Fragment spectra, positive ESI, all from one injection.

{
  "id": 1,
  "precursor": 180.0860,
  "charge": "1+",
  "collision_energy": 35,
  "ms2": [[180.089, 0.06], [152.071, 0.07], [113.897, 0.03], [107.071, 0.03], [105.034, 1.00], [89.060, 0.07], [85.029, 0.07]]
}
Ion formula probably C6H14NO5+. A better scan would help confirm this. Much of the strong signal is not assigned to this ion. The spectrum may be mixed. tR 191 s.

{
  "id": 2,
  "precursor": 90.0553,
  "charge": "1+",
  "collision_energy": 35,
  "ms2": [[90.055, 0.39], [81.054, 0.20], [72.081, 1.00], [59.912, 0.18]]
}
Ion formula C3H8NO2+; adduct and structure open. A better scan would help confirm this. tR 220 s.

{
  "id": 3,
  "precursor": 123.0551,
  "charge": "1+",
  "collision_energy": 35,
  "ms2": [[123.055, 1.00, "C6H7N2O+ (precursor)"], [106.029, 0.01, "C6H4NO+ (loss of NH3)"], [96.045, 0.03, "C5H6NO+ (loss of HCN)"], [80.050, 0.07, "C5H6N+ (loss of HNCO)"]]
}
Likely Nicotinamide, NC(=O)c1cccnc1 (C6H6N2O, [M+H]+). Likely class: Pyridines and derivatives. tR 216 s.
Structure candidates for C6H6N2O [M+H]+, most likely first: 0.90 Nicotinamide, NC(=O)c1cccnc1; 0.03 Isonicotinamide, NC(=O)c1ccncc1; 0.07 none of these

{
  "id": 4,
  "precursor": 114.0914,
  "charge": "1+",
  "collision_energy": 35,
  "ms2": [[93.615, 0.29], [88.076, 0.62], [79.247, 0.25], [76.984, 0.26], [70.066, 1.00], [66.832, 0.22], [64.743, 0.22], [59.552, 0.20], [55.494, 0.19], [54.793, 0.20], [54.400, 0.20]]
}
C6H12NO+; most likely C6H11NO as [M+H]+. No structure assigned. Much of the strong signal is not assigned to this ion. tR 210 s.

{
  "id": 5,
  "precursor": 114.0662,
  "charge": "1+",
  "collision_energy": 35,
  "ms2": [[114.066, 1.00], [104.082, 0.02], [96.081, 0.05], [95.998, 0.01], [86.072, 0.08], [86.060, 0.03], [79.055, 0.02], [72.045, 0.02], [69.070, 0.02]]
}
[M+H]+ of C4H7N3O; probably Creatinine, CN1CC(=O)NC1=N or a near isomer. tR 213 s.

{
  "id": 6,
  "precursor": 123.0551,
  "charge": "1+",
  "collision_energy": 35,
  "ms2": [[123.055, 1.00, "C6H7N2O+ (precursor)"], [106.029, 0.01, "C6H4NO+ (loss of NH3)"], [96.045, 0.02, "C5H6NO+ (loss of HCN)"], [80.050, 0.06, "C5H6N+ (loss of HNCO)"]]
}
Likely Nicotinamide, NC(=O)c1cccnc1 (C6H6N2O, [M+H]+). Likely class: Pyridines and derivatives. A better scan would help confirm this. tR 194 s.
Structure candidates for C6H6N2O [M+H]+, most likely first: 0.84 Nicotinamide, NC(=O)c1cccnc1; 0.16 none of these

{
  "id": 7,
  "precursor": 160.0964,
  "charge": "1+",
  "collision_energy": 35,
  "ms2": [[145.032, 0.21], [144.066, 0.74, "C6H10NO3+ (loss of CH4)"], [134.081, 0.50, "C5H12NO3+ (loss of C2H2)"], [120.081, 0.19], [120.066, 0.56, "C4H10NO3+ (loss of C3H4)"], [116.071, 1.00, "C5H10NO2+ (loss of C2H4O)"], [116.053, 0.69], [102.056, 0.25, "C4H8NO2+ (loss of C3H6O)"], [90.055, 0.47, "C3H8NO2+ (loss of C4H6O)"], [90.038, 0.24], [88.040, 0.21, "C3H6NO2+ (loss of C4H8O)"], [87.029, 0.17], [64.050, 0.17], [57.034, 0.18, "C3H5O+"], [51.930, 0.16]]
}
Ion formula probably C7H14NO3+. The spectrum may be mixed. tR 201 s.

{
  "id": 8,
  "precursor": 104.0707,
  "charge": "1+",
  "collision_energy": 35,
  "ms2": [[104.071, 0.76, "C4H10NO2+ (precursor)"], [86.060, 1.00, "C4H8NO+ (loss of H2O)"], [75.045, 0.05, "C3H7O2+ (loss of CH3N)"], [62.061, 0.03], [58.066, 0.06, "C3H8N+ (loss of CH2O2)"], [57.034, 0.17, "C3H5O+ (loss of CH5NO)"]]
}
[M+H]+ of C4H9NO2; a weak lead is 3-aminoisobutanoic acid, CC(CN)C(=O)O or something close to it. tR 191 s.
Structure candidates for C4H9NO2 [M+H]+, most likely first: 0.40 3-aminoisobutanoic acid, CC(CN)C(=O)O; 0.60 none of these

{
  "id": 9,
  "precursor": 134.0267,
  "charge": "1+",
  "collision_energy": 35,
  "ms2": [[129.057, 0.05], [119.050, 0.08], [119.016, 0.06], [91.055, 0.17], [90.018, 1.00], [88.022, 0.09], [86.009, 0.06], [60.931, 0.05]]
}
Ion formula probably C4H8NO2S+. Much of the strong signal is not assigned to this ion. tR 204 s.

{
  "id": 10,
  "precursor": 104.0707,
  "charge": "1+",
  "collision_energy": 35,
  "ms2": [[104.071, 0.80, "C4H10NO2+ (precursor)"], [86.060, 1.00, "C4H8NO+ (loss of H2O)"], [58.066, 0.05, "C3H8N+ (loss of CH2O2)"], [57.034, 0.17, "C3H5O+ (loss of CH5NO)"]]
}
[M+H]+ of C4H9NO2; a weak lead is 3-aminoisobutanoic acid, CC(CN)C(=O)O or something close to it. tR 213 s.
Structure candidates for C4H9NO2 [M+H]+, most likely first: 0.40 3-aminoisobutanoic acid, CC(CN)C(=O)O; 0.60 none of these

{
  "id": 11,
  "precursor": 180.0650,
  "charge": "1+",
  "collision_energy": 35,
  "ms2": [[165.054, 0.27], [136.076, 1.00, "C8H10NO+ (loss of CO2)"], [123.045, 0.25, "C7H7O2+ (loss of C2H3NO)"], [91.055, 0.14, "C7H7+ (loss of C2H3NO3)"]]
}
Ion formula probably C9H10NO3+. tR 191 s.

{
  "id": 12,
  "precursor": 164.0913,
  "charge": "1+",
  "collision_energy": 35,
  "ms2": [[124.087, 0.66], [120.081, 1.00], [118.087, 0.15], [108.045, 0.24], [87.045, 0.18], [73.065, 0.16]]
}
Ion formula probably C6H14NO4+. Much of the strong signal is not assigned to this ion. tR 204 s.

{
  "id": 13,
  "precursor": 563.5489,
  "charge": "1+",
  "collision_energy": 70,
  "ms2": [[121.101, 0.12, "C9H13+"], [111.080, 0.09, "C7H11O+"], [109.102, 0.09, "C8H13+"], [107.086, 0.17, "C8H11+"], [100.076, 0.11, "C5H10NO+"], [97.101, 0.21, "C7H13+"], [97.065, 0.19, "C6H9O+"], [95.086, 0.33, "C7H11+"], [93.070, 0.33, "C7H9+"], [86.061, 0.12, "C4H8NO+"], [83.086, 0.54, "C6H11+"], [81.070, 0.38, "C6H9+"], [79.055, 0.20, "C6H7+"], [71.086, 0.16, "C5H11+"], [69.070, 1.00, "C5H9+"], [67.055, 0.27, "C5H7+"], [57.071, 0.36, "C4H9+"], [55.055, 0.10, "C4H7+"]]
}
Ion formula probably C36H71N2O2+. tR 185 s.

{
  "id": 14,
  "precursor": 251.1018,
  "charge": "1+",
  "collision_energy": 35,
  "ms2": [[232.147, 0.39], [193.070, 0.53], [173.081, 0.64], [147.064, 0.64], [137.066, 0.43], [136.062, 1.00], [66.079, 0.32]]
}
Ion formula probably C12H15N2O4+. A better scan would help confirm this. tR 185 s.

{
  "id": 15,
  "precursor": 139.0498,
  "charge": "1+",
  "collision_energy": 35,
  "ms2": [[139.050, 0.93, "C6H7N2O2+ (precursor)"], [121.039, 1.00, "C6H5N2O+ (loss of H2O)"], [101.007, 0.11]]
}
C6H7N2O2+; most likely C6H6N2O2 as [M+H]+. No structure assigned. A better scan would help confirm this. tR 201 s.
Structure candidates for C6H6N2O2 [M+H]+, most likely first: 0.29 Urocanic acid, O=C(O)C=Cc1cnc[nH]1; 0.08 Nicoxamat, O=C(NO)c1cccnc1; 0.08 2-aminonicotinic acid, Nc1ncccc1C(=O)O; 0.55 none of these

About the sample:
Source: Mus musculus
Instrument: Thermo Q Exactive Orbitrap
Sample metadata: material: maternal serum; health: diabetic pregnancy (hyperglycemic); time: embryonic day 12; genotype: Akita diabetic dam; treatment: 13C-glucose infusion of dam for 3 hours; chromatography: HILIC; SeQuant ZIC-HILIC (150 x 2.1mm,5um)
Dataset: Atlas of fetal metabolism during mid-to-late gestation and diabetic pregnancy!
